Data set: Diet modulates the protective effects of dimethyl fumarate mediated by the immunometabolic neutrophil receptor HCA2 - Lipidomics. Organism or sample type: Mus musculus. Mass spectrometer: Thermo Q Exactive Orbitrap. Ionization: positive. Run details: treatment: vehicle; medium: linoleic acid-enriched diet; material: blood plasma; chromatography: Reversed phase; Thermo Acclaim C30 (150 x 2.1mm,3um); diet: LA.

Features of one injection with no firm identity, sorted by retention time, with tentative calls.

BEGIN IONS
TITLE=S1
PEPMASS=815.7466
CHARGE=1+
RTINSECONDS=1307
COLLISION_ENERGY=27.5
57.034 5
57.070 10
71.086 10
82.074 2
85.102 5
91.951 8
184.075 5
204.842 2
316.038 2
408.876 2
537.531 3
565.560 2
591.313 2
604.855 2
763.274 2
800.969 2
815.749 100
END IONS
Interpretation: By mass alone: 85.102 C6H13+, 71.086 C5H11+, 57.070 C4H9+, 57.034 C3H5O+.

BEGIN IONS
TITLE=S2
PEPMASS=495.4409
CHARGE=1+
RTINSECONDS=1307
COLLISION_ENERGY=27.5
55.055 7 C4H7+
57.070 99 C4H9+
67.055 24 C5H7+
69.070 21 C5H9+
71.086 100 C5H11+
81.070 57 C6H9+
83.086 38 C6H11+
85.101 60 C6H13+
91.949 18
95.086 92 C7H11+
97.102 23 C7H13+
109.102 63 C8H13+
111.118 13 C8H15+
123.117 21 C9H15+
183.175 22 C12H23O+
211.207 13 C14H27O+
239.237 9 C16H31O+
495.443 73 precursor
END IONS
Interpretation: Best ion formula, uncertain: C31H59O4+.

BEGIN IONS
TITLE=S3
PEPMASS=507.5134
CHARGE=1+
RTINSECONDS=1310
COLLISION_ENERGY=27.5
55.055 31 C4H7+
57.070 85 C4H9+
67.055 9 C5H7+
69.070 92 C5H9+
71.086 83 C5H11+
81.070 14 C6H9+
83.086 100 C6H11+
85.101 58 C6H13+
91.950 14
95.086 30 C7H11+
97.102 100 C7H13+
109.102 19 C8H13+
111.117 38 C8H15+
125.133 14 C9H17+
201.186 16 C12H25O2+
211.206 7 C14H27O+
229.217 25 C14H29O2+
507.516 11 precursor
END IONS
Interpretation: Best ion formula, uncertain: C34H67O2+. Estimated probability 0.70.

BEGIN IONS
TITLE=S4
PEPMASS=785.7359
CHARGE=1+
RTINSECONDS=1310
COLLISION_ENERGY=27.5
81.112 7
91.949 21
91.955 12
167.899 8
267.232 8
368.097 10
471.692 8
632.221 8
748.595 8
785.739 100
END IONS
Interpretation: Composition C50H98NaO4+; not identified further. This ion alone may not settle the call.

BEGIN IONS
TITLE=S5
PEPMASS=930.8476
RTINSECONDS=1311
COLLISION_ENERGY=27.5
67.055 28 C5H7+
81.070 29 C6H9+
91.953 100
95.086 47 C7H11+
96.917 21
97.102 31 C7H13+
109.102 36 C8H13+
121.101 24 C9H13+
219.130 21
265.251 33 C18H33O+
269.206 24
485.442 25
577.517 49 C37H69O4+
603.533 33 C39H71O4+
631.564 60 C41H75O4+
END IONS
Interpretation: Composition C59H112NO6+; not identified further. Likely class: Glycerolipids. Estimated probability 1.00.

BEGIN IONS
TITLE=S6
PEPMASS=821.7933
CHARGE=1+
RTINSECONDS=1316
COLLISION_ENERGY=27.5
57.034 32 C3H5O+
57.070 91 C4H9+
69.070 10 C5H9+
71.086 100 C5H11+
81.070 10 C6H9+
83.086 14 C6H11+
85.101 74 C6H13+
91.952 8
95.086 11 C7H11+
97.101 11 C7H13+
99.117 8 C7H15+
109.102 6 C8H13+
111.117 6 C8H15+
123.117 5 C9H15+
523.472 6 C33H63O4+
565.558 8 C37H73O3+
593.588 7 C39H77O3+
END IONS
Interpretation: Best ion formula, uncertain: C53H105O5+.

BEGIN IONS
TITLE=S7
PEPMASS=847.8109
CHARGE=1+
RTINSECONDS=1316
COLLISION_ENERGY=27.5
69.070 25 C5H9+
71.086 100 C5H11+
81.070 15 C6H9+
83.086 32 C6H11+
85.101 76 C6H13+
91.951 16
95.086 18 C7H11+
97.102 37 C7H13+
99.117 12 C7H15+
109.102 16 C8H13+
111.117 17 C8H15+
123.117 6 C9H15+
257.248 6 C16H33O2+
549.488 7 C35H65O4+
565.556 10 C37H73O3+
END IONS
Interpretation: Best ion formula, uncertain: C55H107O5+.

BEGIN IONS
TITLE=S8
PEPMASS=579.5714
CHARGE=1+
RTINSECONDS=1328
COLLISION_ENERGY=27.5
57.034 25 C3H5O+
57.070 100 C4H9+
69.070 10 C5H9+
71.086 89 C5H11+
81.070 16 C6H9+
83.086 14 C6H11+
85.101 75 C6H13+
91.950 14
91.955 8
95.081 7
95.086 30 C7H11+
97.102 12 C7H13+
109.102 18 C8H13+
111.118 7 C8H15+
123.118 10 C9H15+
246.182 7
441.311 7
506.520 6
END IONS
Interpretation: Best ion formula, uncertain: C38H75O3+. This ion alone may not settle the call. Estimated probability 0.69.

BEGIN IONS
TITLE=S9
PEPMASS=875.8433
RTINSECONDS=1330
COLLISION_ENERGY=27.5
69.070 25 C5H9+
71.086 100 C5H11+
81.070 13 C6H9+
83.086 30 C6H11+
85.101 72 C6H13+
91.953 12
95.086 18 C7H11+
97.101 30 C7H13+
99.117 9 C7H15+
109.102 9 C8H13+
111.117 13 C8H15+
113.133 6 C8H17+
123.117 5 C9H15+
257.248 9 C16H33O2+
576.505 5
577.519 9 C37H69O4+
593.587 9 C39H77O3+
619.601 9 C41H79O3+
END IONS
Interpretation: Best ion formula, uncertain: C57H111O5+.

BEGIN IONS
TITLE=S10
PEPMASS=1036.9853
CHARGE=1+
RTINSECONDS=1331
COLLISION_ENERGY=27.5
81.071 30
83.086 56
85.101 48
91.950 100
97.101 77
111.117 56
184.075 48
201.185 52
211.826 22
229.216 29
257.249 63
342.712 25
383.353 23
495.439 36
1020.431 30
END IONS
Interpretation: By mass alone: 111.117 C8H15+, 97.101 C7H13+, 85.101 C6H13+, 83.086 C6H11+, 81.071 C6H9+.

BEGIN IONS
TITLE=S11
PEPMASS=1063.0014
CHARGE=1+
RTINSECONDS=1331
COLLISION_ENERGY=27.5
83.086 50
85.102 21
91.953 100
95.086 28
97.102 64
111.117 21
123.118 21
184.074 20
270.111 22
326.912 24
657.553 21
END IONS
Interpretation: By mass alone: 123.118 C9H15+, 111.117 C8H15+, 97.102 C7H13+, 95.086 C7H11+, 85.102 C6H13+, 83.086 C6H11+.

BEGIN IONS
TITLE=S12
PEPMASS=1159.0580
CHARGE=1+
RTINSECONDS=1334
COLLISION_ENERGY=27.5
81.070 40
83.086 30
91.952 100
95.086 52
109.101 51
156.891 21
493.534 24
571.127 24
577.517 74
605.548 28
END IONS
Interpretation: By mass alone: 109.101 C8H13+, 95.086 C7H11+, 83.086 C6H11+, 81.070 C6H9+.

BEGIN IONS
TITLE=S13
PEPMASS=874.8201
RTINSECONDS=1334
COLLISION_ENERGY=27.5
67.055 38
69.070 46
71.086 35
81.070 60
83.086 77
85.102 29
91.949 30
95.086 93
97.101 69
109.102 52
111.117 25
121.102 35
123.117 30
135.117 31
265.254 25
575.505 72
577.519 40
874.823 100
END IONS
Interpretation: By mass alone: 135.117 C10H15+, 123.117 C9H15+, 121.102 C9H13+, 111.117 C8H15+, 109.102 C8H13+, 97.101 C7H13+, 95.086 C7H11+, 85.102 C6H13+, 83.086 C6H11+, 81.070 C6H9+, 71.086 C5H11+, 69.070 C5H9+, 67.055 C5H7+. The spectrum may be mixed.

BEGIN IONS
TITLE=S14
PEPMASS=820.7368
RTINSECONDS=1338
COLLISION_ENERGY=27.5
57.070 32 C4H9+
71.086 41 C5H11+
81.070 39 C6H9+
83.086 24 C6H11+
91.952 100
95.086 41 C7H11+
97.102 39 C7H13+
109.102 28 C8H13+
111.118 30 C8H15+
190.871 21
344.125 23
521.460 35 C33H61O4+
549.493 27 C35H65O4+
570.147 23
END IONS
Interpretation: Best ion formula, uncertain: C51H98NO6+. Estimated probability 0.76.

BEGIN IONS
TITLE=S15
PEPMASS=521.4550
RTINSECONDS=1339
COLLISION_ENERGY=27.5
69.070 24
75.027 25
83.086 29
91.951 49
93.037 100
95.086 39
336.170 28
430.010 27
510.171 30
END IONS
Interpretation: By mass alone: 95.086 C7H11+, 83.086 C6H11+, 69.070 C5H9+.
